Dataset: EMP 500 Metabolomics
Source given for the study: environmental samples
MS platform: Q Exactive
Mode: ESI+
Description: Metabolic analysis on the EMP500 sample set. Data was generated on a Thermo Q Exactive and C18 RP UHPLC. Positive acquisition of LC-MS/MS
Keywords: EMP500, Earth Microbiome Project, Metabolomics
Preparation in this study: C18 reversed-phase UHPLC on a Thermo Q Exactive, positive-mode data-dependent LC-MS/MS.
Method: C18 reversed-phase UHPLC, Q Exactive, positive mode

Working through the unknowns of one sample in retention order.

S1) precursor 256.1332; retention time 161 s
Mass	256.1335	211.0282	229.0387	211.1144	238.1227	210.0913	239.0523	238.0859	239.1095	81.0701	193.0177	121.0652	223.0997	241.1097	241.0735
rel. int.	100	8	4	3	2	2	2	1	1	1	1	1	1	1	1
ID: Tentative composition C16H18NO2+.

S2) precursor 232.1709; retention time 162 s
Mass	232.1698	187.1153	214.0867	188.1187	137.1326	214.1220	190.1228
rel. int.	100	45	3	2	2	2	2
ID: Tentative composition C15H22NO+.

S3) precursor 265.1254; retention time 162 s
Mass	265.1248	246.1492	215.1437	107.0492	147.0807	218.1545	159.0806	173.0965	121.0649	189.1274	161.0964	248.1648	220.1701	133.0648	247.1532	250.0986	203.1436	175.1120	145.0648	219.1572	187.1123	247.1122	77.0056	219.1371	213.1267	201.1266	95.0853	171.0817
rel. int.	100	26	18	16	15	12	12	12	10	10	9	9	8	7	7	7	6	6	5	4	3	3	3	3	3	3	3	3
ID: Tentative composition C15H21O2S+.
Fragment ions: 265.1248 C15H21O2S+ (precursor); 219.1371 C14H19O2+ (CH2S lost); 215.1437 C15H19O+ (H2OS lost); 213.1267 C15H17O+ (H4OS lost); 203.1436 C14H19O+ (CH2OS lost); 201.1266 C14H17O+ (CH4OS lost); 189.1274 C13H17O+ (C2H4OS lost); 187.1123 C13H15O+ (C2H6OS lost); 175.1120 C12H15O+ (C3H6OS lost); 173.0965 C12H13O+ (C3H8OS lost); 161.0964 C11H13O+; 159.0806 C11H11O+; 147.0807 C10H11O+; 145.0648 C10H9O+; 133.0648 C9H9O+; 121.0649 C8H9O+; 107.0492 C7H7O+; 95.0853 C7H11+; 77.0056 C2H5OS+

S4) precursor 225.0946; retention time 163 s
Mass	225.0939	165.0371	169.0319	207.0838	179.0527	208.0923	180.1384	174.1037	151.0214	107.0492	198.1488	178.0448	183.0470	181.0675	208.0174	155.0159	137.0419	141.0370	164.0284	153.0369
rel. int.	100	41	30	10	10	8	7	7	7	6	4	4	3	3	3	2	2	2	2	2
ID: Likely formula C12H16O2S ([M+H]+, ion C12H17O2S+).
Fragment ions: 225.0939 C12H17O2S+ (precursor); 208.0923 C12H16OS+•; 207.0838 C12H15OS+ (H2O lost); 183.0470 C9H11O2S+ (C3H6 lost); 181.0675 C10H13OS+ (C2H4O lost); 179.0527 C10H11OS+ (C2H6O lost); 174.1037 C12H14O+•; 169.0319 C8H9O2S+ (C4H8 lost); 165.0371 C9H9OS+ (C3H8O lost); 155.0159 C7H7O2S+ (C5H10 lost); 153.0369 C8H9OS+ (C4H8O lost); 151.0214 C8H7OS+ (C4H10O lost); 141.0370 C7H9OS+ (C5H8O lost); 137.0419 C8H9S+ (C4H8O2 lost); 107.0492 C7H7O+

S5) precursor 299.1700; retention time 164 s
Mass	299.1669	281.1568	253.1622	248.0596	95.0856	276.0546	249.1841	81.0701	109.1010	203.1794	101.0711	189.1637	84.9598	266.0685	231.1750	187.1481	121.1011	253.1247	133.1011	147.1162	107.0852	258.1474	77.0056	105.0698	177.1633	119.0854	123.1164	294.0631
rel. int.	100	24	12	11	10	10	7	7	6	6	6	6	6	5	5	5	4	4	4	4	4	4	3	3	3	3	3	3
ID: Small ions: 101.0711 C4H9N2O+, 95.0856 C7H11+, 81.0701 C6H9+.

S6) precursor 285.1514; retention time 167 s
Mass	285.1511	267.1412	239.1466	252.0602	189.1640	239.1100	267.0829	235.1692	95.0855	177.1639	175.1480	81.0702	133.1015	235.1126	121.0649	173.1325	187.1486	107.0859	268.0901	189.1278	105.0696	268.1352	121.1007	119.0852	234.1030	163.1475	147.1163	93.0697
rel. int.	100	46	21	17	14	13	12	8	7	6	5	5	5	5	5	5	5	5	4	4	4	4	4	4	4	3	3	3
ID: Likely formula C15H24O3S ([M+H]+, ion C15H25O3S+).
Fragment ions: 285.1511 C15H25O3S+ (precursor); 267.1412 C15H23O2S+ (H2O lost); 239.1466 C14H23OS+ (CH2O2 lost); 239.1100 C13H19O2S+ (C2H6O lost); 235.1692 C15H23O2+ (H2OS lost); 189.1640 C14H21+ (CH4O3S lost); 189.1278 C13H17O+ (C2H8O2S lost); 187.1486 C14H19+ (CH6O3S lost); 177.1639 C13H21+; 175.1480 C13H19+; 173.1325 C13H17+; 163.1475 C12H19+; 147.1163 C11H15+; 133.1015 C10H13+; 121.1007 C9H13+; 121.0649 C8H9O+; 119.0852 C9H11+; 107.0859 C8H11+; 105.0696 C8H9+; 95.0855 C7H11+; 93.0697 C7H9+; 81.0702 C6H9+

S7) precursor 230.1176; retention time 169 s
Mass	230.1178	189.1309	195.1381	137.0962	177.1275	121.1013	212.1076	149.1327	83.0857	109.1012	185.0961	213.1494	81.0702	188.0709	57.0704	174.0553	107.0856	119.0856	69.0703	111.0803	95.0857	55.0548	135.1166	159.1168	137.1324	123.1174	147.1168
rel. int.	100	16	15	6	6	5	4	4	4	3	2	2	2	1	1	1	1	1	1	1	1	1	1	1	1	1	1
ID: Tentative composition C14H16NO2+.

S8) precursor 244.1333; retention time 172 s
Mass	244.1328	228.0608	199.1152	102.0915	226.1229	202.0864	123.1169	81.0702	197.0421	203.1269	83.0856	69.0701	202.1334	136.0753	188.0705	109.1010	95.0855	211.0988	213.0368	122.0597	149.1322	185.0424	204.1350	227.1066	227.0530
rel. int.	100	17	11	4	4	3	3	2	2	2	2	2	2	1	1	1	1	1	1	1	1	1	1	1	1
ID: Ion formula C15H18NO2+; adduct and structure open.

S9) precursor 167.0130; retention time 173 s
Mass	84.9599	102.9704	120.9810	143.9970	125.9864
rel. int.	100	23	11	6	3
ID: Likely inorganic or metal-containing ion.

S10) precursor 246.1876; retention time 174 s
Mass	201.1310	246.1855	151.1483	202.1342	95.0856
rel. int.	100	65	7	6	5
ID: Tentative composition C16H24NO+. Some main peaks are unassigned, so the spectrum may be mixed.

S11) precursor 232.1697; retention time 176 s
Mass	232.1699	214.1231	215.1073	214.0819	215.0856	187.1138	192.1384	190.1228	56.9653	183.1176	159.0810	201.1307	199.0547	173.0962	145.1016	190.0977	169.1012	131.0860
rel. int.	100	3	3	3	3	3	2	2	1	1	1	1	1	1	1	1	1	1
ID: Ion formula C15H22NO+; adduct and structure open. Another ion of the same compound would help confirm this.

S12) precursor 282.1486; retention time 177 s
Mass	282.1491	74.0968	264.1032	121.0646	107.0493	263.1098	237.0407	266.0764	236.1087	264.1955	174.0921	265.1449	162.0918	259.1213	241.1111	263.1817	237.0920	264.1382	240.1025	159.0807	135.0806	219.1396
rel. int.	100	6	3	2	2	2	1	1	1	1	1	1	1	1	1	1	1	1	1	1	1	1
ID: Tentative composition C18H20NO2+. A better scan would help confirm this.
Fragment ions: 282.1491 C18H20NO2+ (precursor); 264.1382 C18H18NO+ (H2O lost); 241.1111 C15H15NO2+•; 240.1025 C15H14NO2+ (C3H6 lost); 237.0920 C16H13O2+ (C2H7N lost); 174.0921 C11H12NO+; 162.0918 C10H12NO+; 159.0807 C11H11O+; 135.0806 C9H11O+; 121.0646 C8H9O+; 107.0493 C7H7O+; 74.0968 C4H12N+

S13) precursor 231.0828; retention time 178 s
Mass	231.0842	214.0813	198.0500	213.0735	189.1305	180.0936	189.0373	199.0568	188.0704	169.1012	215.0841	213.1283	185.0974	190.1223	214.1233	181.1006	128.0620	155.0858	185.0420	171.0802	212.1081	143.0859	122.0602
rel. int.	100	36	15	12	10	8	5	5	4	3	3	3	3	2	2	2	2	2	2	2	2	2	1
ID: Likely formula C14H14OS ([M+H]+, ion C14H15OS+).
Fragment ions: 231.0842 C14H15OS+ (precursor); 214.0813 C14H14S+•; 213.0735 C14H13S+ (H2O lost); 199.0568 C13H11S+ (CH4O lost); 198.0500 C13H10S+•; 189.0373 C11H9OS+ (C3H6 lost); 185.0974 C13H13O+ (CH2S lost); 185.0420 C12H9S+ (C2H6O lost); 181.1006 C14H13+ (H2OS lost); 180.0936 C14H12+•; 171.0802 C12H11O+ (C2H4S lost); 169.1012 C13H13+ (CH2OS lost); 155.0858 C12H11+ (C2H4OS lost); 143.0859 C11H11+ (C3H4OS lost)

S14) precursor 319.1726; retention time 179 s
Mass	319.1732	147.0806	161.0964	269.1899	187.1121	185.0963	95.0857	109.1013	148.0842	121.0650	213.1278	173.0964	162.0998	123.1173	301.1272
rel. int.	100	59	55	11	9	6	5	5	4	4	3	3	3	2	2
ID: Small ions: 109.1013 C8H13+, 95.0857 C7H11+. Tentative formulas, best first: C19H27O2S+ (score 0.27, explains 87%).

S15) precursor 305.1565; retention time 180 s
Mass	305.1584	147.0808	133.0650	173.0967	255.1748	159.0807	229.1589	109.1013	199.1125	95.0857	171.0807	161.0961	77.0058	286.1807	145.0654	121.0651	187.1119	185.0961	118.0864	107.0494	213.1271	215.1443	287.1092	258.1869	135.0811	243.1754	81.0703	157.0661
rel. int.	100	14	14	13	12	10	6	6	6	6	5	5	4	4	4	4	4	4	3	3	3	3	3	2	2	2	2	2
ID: Ion formula C12H26NaO7+; adduct and structure open. Another ion of the same compound would help confirm this.
